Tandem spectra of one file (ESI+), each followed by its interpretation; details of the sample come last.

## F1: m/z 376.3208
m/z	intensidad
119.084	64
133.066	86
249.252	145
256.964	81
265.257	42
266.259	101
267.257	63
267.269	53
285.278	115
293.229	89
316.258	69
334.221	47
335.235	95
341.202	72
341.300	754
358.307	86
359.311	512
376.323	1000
Ion formula probably C24H42NO2+. Eluted at 170 s.

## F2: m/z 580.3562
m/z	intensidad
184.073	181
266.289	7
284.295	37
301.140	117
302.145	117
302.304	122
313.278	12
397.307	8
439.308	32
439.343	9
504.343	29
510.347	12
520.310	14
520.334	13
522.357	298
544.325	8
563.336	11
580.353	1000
Formula candidates: C28H56NO7P2+ (score 0.09, explains 92%). Eluted at 121 s.

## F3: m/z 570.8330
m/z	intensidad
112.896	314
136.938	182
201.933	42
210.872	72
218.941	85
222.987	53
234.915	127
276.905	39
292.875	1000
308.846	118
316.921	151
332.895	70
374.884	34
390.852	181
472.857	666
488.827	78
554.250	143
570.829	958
Reads as inorganic or metal-containing ion. Eluted at 25 s.

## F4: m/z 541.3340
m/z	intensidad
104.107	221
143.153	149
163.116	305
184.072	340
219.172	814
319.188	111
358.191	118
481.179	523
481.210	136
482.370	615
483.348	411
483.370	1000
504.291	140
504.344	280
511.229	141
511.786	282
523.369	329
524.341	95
Fragments with one fitting formula: 143.153 C8H19N2+, 104.107 C5H14NO+. Possible markers: 104.107 (choline). Eluted at 112 s.

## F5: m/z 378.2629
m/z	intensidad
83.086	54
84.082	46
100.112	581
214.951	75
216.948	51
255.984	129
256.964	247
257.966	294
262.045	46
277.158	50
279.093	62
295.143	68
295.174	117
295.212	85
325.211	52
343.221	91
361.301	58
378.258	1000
Fragments with one fitting formula: 100.112 C6H14N+, 83.086 C6H11+. Eluted at 17 s.

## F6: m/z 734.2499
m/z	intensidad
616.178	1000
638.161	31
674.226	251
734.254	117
Precursor loses C2H4O2 to 674.226. Formula candidates: C31H44NO19+ (score 0.19, explains 100%). Eluted at 61 s.

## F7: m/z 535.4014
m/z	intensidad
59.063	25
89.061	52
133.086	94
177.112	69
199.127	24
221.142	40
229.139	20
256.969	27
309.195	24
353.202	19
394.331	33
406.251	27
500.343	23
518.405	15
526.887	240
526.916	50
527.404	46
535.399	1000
Fragments with one fitting formula: 133.086 C6H13O3+, 89.061 C4H9O2+. Possible markers: 133.086 (polyethylene glycol unit), 89.061 (polyethylene glycol unit). Eluted at 173 s.

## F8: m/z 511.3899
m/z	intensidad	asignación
86.097	38
104.107	224	C5H14NO+
105.111	65
125.000	65	C2H6O4P+
166.061	21
184.073	1000	C5H15NO4P+
185.077	329
258.111	26
327.289	20
328.294	68
434.275	27
455.137	46
493.350	632
509.739	46
Likely formula C25H52NO6P ([M+NH4]+, ion C25H56N2O6P+). Class: Glycerophospholipids. Eluted at 120 s.

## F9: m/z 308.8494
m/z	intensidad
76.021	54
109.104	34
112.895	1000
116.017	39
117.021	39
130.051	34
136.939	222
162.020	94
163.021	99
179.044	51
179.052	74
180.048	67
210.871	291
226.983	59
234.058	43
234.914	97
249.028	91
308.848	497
Reads as inorganic or metal-containing ion. Eluted at 29 s.

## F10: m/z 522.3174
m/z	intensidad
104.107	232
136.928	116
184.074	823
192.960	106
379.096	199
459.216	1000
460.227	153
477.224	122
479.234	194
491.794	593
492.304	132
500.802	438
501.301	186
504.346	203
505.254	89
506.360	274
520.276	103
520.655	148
Precursor loses CH2O to 492.304. Fragments with one fitting formula: 104.107 C5H14NO+. Possible markers: 104.107 (choline). Eluted at 152 s.

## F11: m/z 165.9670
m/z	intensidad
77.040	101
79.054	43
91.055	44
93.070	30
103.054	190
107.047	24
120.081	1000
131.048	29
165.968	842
Unknown. Eluted at 24 s.

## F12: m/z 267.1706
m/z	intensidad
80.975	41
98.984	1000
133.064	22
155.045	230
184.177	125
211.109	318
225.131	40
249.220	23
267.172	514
Precursor loses C4H8 to 211.109. Formula candidates: C12H28O4P+ (score 0.11, explains 44%). Eluted at 66 s.

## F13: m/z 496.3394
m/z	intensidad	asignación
104.107	30	C5H14NO+
125.001	7	C2H6O4P+
184.073	116	C5H15NO4P+
283.176	7
313.277	9
324.331	11
329.207	11	C14H34O6P+ loss of C10H17NO
355.320	126	C22H43O3+ loss of C2H8NO4P
435.295	21
478.336	95
479.403	18
494.778	7
496.340	1000	precursor
Composition C24H51NO7P+; not identified further. Class: Glycerophospholipids. A better scan would help confirm this. Eluted at 171 s.

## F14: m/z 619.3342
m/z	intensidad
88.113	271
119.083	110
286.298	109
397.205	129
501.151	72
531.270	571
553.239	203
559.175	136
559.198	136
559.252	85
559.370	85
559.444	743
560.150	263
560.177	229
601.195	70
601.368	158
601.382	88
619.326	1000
Fragments with one fitting formula: 88.113 C5H14N+. Eluted at 136 s.

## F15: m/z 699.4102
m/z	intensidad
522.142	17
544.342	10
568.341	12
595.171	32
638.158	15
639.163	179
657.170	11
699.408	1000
Ion formula probably C35H64KO11+. This ion alone may not settle the call. Eluted at 75 s.

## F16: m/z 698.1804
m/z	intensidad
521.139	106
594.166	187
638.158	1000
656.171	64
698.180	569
Precursor loses C2H4O2 to 638.158. Formula candidates: C25H37N3O18P+ (score 0.09, explains 100%). Eluted at 53 s.

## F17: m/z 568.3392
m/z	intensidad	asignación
86.098	26
125.000	48	C2H6O4P+
184.073	963	C5H15NO4P+
550.330	150	C30H49NO6P+ loss of H2O
566.532	20
568.339	1000	precursor
A weak lead: LPC 22:6, C30H50NO7P, [M+H]+. Eluted at 65 s.

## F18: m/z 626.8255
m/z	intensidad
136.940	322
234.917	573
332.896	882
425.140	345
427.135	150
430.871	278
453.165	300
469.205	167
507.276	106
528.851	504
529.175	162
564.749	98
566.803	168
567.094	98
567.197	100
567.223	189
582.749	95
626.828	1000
Reads as inorganic or metal-containing ion. A better scan would help confirm this. Eluted at 30 s.

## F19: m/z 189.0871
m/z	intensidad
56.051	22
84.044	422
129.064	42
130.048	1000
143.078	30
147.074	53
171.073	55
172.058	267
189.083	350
Ion formula probably C7H13N2O4+. This spectrum alone may not be enough to confirm it. Eluted at 21 s.

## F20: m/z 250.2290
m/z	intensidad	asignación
83.063	17
84.080	35	C5H10N+ loss of C10H18N2
95.087	16
123.081	28
124.087	372	C6H10N3+ loss of C9H18
164.120	16
165.128	10
166.094	10
166.134	478	C9H16N3+ loss of C6H12
167.038	13
167.153	33	C10H19N2+ loss of C5H9N
208.181	504	C12H22N3+ loss of C3H6
215.129	15
250.226	1000	precursor
Likely formula C15H27N3 ([M+H]+, ion C15H28N3+). Eluted at 8 s.

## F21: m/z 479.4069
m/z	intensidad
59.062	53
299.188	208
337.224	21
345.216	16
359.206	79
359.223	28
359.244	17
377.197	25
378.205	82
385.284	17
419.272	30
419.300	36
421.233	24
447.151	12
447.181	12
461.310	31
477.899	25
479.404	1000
Composition C25H55N2O6+; not identified further. This ion alone may not settle the call. Eluted at 132 s.

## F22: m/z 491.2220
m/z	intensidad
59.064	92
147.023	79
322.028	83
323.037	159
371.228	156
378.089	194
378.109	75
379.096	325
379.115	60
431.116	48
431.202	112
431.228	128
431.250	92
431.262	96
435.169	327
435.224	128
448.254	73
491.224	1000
Precursor loses C2H4O2 to 431.202. Eluted at 133 s.

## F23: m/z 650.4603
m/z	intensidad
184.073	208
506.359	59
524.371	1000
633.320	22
Formula candidates: C37H64NO8+ (score 0.10, explains 88%). Eluted at 143 s.

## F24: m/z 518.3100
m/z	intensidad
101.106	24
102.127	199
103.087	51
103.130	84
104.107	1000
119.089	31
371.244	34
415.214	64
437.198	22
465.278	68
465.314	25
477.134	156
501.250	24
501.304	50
Fragments with one fitting formula: 104.107 C5H14NO+, 103.087 C4H11N2O+, 102.127 C6H16N+. Possible markers: 104.107 (choline). Eluted at 35 s.

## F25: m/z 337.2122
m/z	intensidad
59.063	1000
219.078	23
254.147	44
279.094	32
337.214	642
Ion formula probably C18H29N2O4+. Much of the strong signal is not assigned to this ion. Eluted at 168 s.

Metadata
Species: Mus musculus
Study design: Untargeted lipidomics compares hepatic lipid profiles of wild type and knockout mice fed a high fat diet for 10 weeks. Each sample pooled liver tissue from three mice of the same group.
Sample metadata: genotype: wild type; medium: high fat diet for 10 weeks; material: liver; method: QTOF positive mode
Project: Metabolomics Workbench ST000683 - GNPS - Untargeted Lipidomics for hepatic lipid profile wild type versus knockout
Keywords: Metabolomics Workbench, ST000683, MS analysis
